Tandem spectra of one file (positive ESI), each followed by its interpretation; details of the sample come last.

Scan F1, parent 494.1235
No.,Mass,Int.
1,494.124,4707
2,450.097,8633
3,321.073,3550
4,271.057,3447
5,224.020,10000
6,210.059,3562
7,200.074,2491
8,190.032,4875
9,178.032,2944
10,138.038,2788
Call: Ion C22H28N3O4S3+, likely [M+H]+ of C22H27N3O4S3; structure open. A better scan would help confirm this. Retention 460 s.
Assigned peaks: 138.038: C7H8NS+ | 178.032: C9H8NOS+ | 200.074: C9H14NO2S+ | 210.059: C10H12NO2S+ | 224.020: C10H10NOS2+ | 321.073: C15H17N2O2S2+ | 450.097: C20H24N3O3S3+ (C2H4O lost) | 494.124: precursor

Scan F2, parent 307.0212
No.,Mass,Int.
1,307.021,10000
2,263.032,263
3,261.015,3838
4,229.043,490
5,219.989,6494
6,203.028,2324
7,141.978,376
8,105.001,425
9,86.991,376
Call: [M+H]+ of C13H10N2O3S2; best candidate, uncertain: O=C(O)C1CSC(c2csc(-c3ccccc3O)n2)=N1. Likely class: Carboxylic acids and derivatives. Retention 459 s.
Assigned peaks: 86.991: C3H3OS+ | 105.001: C3H5O2S+ | 141.978: C5H4NS2+ | 203.028: C10H7N2OS+ | 219.989: C10H6NOS2+ (C3H5NO2 lost) | 229.043: C12H9N2OS+ (CH2O2S lost) | 261.015: C12H9N2OS2+ (CH2O2 lost) | 263.032: C12H11N2OS2+ (CO2 lost) | 307.021: precursor
Structure candidates for C13H10N2O3S2 [M+H]+, most likely first: O=C(O)C1CSC(c2csc(-c3ccccc3O)n2)=N1 55% | C=COc1ccc2nc(C3=NC(C(=O)O)CS3)sc2c1 6% | O=C(O)C1CSC(C=Cc2nc3ccc(O)cc3s2)=N1 3% | none of these 36%

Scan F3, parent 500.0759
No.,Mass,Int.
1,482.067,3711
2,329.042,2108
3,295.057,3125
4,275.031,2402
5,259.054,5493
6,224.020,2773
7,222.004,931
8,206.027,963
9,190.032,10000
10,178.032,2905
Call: Probably not a sample metabolite as such: iron adduct ion, FeC15H28N2O11S+. Retention 473 s.

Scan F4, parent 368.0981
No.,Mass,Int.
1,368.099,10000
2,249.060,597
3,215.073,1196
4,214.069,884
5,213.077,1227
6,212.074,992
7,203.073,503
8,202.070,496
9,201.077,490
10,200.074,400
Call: Ranked ion formulas (unconfirmed): C17H22NO4S2+ (score 0.11, explains 92%). Retention 443 s.

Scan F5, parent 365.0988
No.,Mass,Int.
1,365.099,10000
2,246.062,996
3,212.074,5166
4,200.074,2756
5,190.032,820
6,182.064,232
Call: Best ion formula, uncertain: C17H21N2O3S2+. Retention 451 s.
Assigned peaks: 182.064: C9H12NOS+ | 200.074: C9H14NO2S+ | 212.074: C10H14NO2S+ | 246.062: C10H16NO2S2+ | 365.099: precursor

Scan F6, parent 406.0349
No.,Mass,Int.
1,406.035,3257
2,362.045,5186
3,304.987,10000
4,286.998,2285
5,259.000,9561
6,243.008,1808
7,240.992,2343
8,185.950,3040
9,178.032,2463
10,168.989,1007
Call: Ion C17H16N3O3S3+, likely [M+H]+ of C17H15N3O3S3; structure open. Retention 448 s.
Assigned peaks: 168.989: C6H5N2S2+ | 178.032: C9H8NOS+ | 240.992: C9H9N2S3+ | 243.008: C9H11N2S3+ | 259.000: C12H7N2OS2+ | 286.998: C10H11N2O2S3+ | 304.987: C13H9N2OS3+ | 362.045: C16H16N3OS3+ (CO2 lost) | 406.035: precursor
Structure candidates for C17H15N3O3S3 [M+H]+, most likely first: CC1(C(=O)O)CSC(c2csc(C3CSC(c4ccccc4O)=N3)n2)=N1 (in silico) 22% | none of these 78%

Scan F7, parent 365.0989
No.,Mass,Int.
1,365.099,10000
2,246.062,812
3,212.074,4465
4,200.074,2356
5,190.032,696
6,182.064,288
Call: Best ion formula, uncertain: C17H21N2O3S2+. Retention 446 s.
Assigned peaks: 182.064: C9H12NOS+ | 200.074: C9H14NO2S+ | 212.074: C10H14NO2S+ | 246.062: C10H16NO2S2+ | 365.099: precursor

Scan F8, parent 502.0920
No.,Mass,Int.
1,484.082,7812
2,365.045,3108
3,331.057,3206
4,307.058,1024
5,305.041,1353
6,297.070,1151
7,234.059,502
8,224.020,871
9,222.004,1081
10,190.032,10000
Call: Losses from the precursor: H2O to 484.082. Ranked ion formulas (unconfirmed): C22H20N3O9S+ (score 0.24, explains 100%). Retention 467 s.

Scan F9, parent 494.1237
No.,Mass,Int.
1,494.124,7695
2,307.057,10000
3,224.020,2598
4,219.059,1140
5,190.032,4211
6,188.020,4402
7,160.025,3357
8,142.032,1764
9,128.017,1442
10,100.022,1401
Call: Ion C22H28N3O4S3+, likely [M+H]+ of C22H27N3O4S3; structure open. Retention 475 s.
Assigned peaks: 100.022: C4H6NS+ | 128.017: C5H6NOS+ | 142.032: C6H8NOS+ | 160.025: C6H10NS2+ | 188.020: C7H10NOS2+ | 219.059: C11H11N2OS+ | 224.020: C10H10NOS2+ | 307.057: C14H15N2O2S2+ | 494.124: precursor
Structure candidates for C22H27N3O4S3 [M+H]+, most likely first: CC1(C(=O)O)CSC(C(C)(C)C(O)C2CSC(C3CSC(c4ccccc4C=O)=N3)N2)=N1 (in silico) 7% | CN1C(C(=O)C(C)(C)C2=NC(C)(C(=O)O)CS2)CSC1C1CSC(c2ccccc2O)=N1 (in silico) 3% | none of these 90%

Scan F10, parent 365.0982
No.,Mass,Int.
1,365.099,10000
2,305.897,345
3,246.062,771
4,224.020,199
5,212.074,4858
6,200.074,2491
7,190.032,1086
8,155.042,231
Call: Best ion formula, uncertain: C17H21N2O3S2+. Retention 464 s.
Assigned peaks: 200.074: C9H14NO2S+ | 212.074: C10H14NO2S+ | 224.020: C10H10NOS2+ | 246.062: C10H16NO2S2+ | 365.099: precursor

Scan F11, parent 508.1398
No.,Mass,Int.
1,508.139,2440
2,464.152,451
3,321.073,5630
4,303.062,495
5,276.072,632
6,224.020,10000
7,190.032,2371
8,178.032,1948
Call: Ion C23H30N3O4S3+, likely [M+H]+ of C23H29N3O4S3; structure open. Likely class: Carboxylic acids and derivatives. Retention 471 s.
Assigned peaks: 178.032: C9H8NOS+ | 224.020: C10H10NOS2+ | 276.072: C11H18NO3S2+ | 303.062: C15H15N2OS2+ | 321.073: C15H17N2O2S2+ | 464.152: C22H30N3O2S3+ (CO2 lost) | 508.139: precursor

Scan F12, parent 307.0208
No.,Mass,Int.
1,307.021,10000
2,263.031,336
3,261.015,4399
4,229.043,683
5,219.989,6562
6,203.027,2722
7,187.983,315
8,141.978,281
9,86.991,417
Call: [M+H]+ of C13H10N2O3S2; best candidate, uncertain: O=C(O)C1CSC(c2csc(-c3ccccc3O)n2)=N1. Likely class: Carboxylic acids and derivatives. Retention 444 s.
Assigned peaks: 86.991: C3H3OS+ | 141.978: C5H4NS2+ | 187.983: C6H6NO2S2+ | 203.027: C10H7N2OS+ | 219.989: C10H6NOS2+ (C3H5NO2 lost) | 229.043: C12H9N2OS+ (CH2O2S lost) | 261.015: C12H9N2OS2+ (CH2O2 lost) | 263.031: C12H11N2OS2+ (CO2 lost) | 307.021: precursor
Structure candidates for C13H10N2O3S2 [M+H]+, most likely first: O=C(O)C1CSC(c2csc(-c3ccccc3O)n2)=N1 55% | C=COc1ccc2nc(C3=NC(C(=O)O)CS3)sc2c1 6% | O=C(O)C1CSC(C=Cc2nc3ccc(O)cc3s2)=N1 3% | none of these 36%

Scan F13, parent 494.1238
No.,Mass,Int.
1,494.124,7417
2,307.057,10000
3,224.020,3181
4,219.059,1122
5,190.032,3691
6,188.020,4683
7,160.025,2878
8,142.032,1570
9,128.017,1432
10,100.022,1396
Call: Ion C22H28N3O4S3+, likely [M+H]+ of C22H27N3O4S3; structure open. Retention 470 s.
Assigned peaks: 100.022: C4H6NS+ | 128.017: C5H6NOS+ | 142.032: C6H8NOS+ | 160.025: C6H10NS2+ | 188.020: C7H10NOS2+ | 219.059: C11H11N2OS+ | 224.020: C10H10NOS2+ | 307.057: C14H15N2O2S2+ | 494.124: precursor
Structure candidates for C22H27N3O4S3 [M+H]+, most likely first: CC1(C(=O)O)CSC(C(C)(C)C(O)C2CSC(C3CSC(c4ccccc4C=O)=N3)N2)=N1 (in silico) 7% | CN1C(C(=O)C(C)(C)C2=NC(C)(C(=O)O)CS2)CSC1C1CSC(c2ccccc2O)=N1 (in silico) 3% | none of these 90%

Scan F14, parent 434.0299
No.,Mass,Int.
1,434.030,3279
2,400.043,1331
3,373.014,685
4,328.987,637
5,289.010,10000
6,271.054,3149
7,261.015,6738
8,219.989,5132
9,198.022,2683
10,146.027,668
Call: Ion C18H16N3O4S3+, likely [M+H]+ of C18H15N3O4S3; structure open. Retention 445 s.
Assigned peaks: 146.027: C5H8NO2S+ | 198.022: C8H8NO3S+ | 219.989: C10H6NOS2+ | 261.015: C12H9N2OS2+ | 271.054: C14H11N2O2S+ | 289.010: C13H9N2O2S2+ | 328.987: C15H9N2OS3+ | 373.014: C17H13N2O2S3+ (CH3NO2 lost) | 400.043: C18H14N3O4S2+ (H2S lost) | 434.030: precursor
Structure candidates for C18H15N3O4S3 [M+H]+, most likely first: O=C(O)C1CSC(CC(=O)C2CSC(c3csc(-c4ccccc4O)n3)=N2)=N1 (in silico) 16% | none of these 84%

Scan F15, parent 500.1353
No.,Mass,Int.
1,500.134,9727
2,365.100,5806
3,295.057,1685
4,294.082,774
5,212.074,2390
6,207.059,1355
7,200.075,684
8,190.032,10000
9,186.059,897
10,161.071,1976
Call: Ion C21H30N3O5S3+, likely [M+H]+ of C21H29N3O5S3; structure open. Retention 443 s.
Assigned peaks: 161.071: C9H9N2O+ | 186.059: C8H12NO2S+ | 200.075: C9H14NO2S+ | 207.059: C10H11N2OS+ | 212.074: C10H14NO2S+ | 294.082: C11H20NO4S2+ | 295.057: C13H15N2O2S2+ | 365.100: C17H21N2O3S2+ | 500.134: precursor

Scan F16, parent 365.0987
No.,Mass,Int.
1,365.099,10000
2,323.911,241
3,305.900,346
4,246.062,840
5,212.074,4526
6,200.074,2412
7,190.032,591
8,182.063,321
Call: Best ion formula, uncertain: C17H21N2O3S2+. Retention 469 s.
Assigned peaks: 182.063: C9H12NOS+ | 200.074: C9H14NO2S+ | 212.074: C10H14NO2S+ | 246.062: C10H16NO2S2+ | 365.099: precursor

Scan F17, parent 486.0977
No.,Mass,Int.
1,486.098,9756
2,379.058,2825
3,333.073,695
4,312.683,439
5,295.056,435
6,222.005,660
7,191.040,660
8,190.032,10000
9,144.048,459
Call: Ion C23H24N3O3S3+, likely [M+H]+ of C23H23N3O3S3; structure open. Retention 498 s.
Assigned peaks: 144.048: C6H10NOS+ | 222.005: C10H8NOS2+ | 295.056: C13H15N2O2S2+ | 333.073: C16H17N2O2S2+ | 379.058: C20H15N2O2S2+ | 486.098: precursor

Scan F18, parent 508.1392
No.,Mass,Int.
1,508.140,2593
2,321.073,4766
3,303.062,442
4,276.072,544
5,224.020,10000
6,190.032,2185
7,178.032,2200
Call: Ion C23H30N3O4S3+, likely [M+H]+ of C23H29N3O4S3; structure open. Likely class: Carboxylic acids and derivatives. Retention 466 s.
Assigned peaks: 178.032: C9H8NOS+ | 224.020: C10H10NOS2+ | 276.072: C11H18NO3S2+ | 303.062: C15H15N2OS2+ | 321.073: C15H17N2O2S2+ | 508.140: precursor

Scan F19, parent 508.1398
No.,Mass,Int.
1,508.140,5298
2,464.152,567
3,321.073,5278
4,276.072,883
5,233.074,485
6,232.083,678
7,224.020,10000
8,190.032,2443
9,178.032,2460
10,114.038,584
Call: Ion C23H30N3O4S3+, likely [M+H]+ of C23H29N3O4S3; structure open. Likely class: Carboxylic acids and derivatives. Retention 482 s.
Assigned peaks: 114.038: C5H8NS+ | 178.032: C9H8NOS+ | 224.020: C10H10NOS2+ | 232.083: C10H18NOS2+ | 233.074: C12H13N2OS+ | 276.072: C11H18NO3S2+ | 321.073: C15H17N2O2S2+ | 464.152: C22H30N3O2S3+ (CO2 lost) | 508.140: precursor

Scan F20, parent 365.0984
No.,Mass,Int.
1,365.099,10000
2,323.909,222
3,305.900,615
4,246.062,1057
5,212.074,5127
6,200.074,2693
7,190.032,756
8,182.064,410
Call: Best ion formula, uncertain: C17H21N2O3S2+. Retention 474 s.
Assigned peaks: 182.064: C9H12NOS+ | 200.074: C9H14NO2S+ | 212.074: C10H14NO2S+ | 246.062: C10H16NO2S2+ | 365.099: precursor

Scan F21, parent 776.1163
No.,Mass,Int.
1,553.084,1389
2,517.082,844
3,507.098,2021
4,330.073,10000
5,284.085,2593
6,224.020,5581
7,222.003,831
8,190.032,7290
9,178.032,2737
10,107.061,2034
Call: By mass alone: 107.061 C6H7N2+. Retention 504 s.

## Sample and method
Species: Escherichia coli
Mass spectrometer: Q Exactive
Study design: Benchmarking of a chelomics approach (post-column metal infusion to detect metal-binding compounds) against native metabolomics. Tested on E. coli Nissle culture extracts with domoic acid and on purified siderophore and domoic acid standards.
Preparation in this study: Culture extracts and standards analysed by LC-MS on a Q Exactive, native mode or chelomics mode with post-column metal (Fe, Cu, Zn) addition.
Treatment: domoic acid
Material: culture extract
Strain: Nissle
Method: native metabolomics
Dataset: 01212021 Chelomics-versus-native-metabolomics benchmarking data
Keywords: siderophore, benchmarking, metal-binding, domoic acid
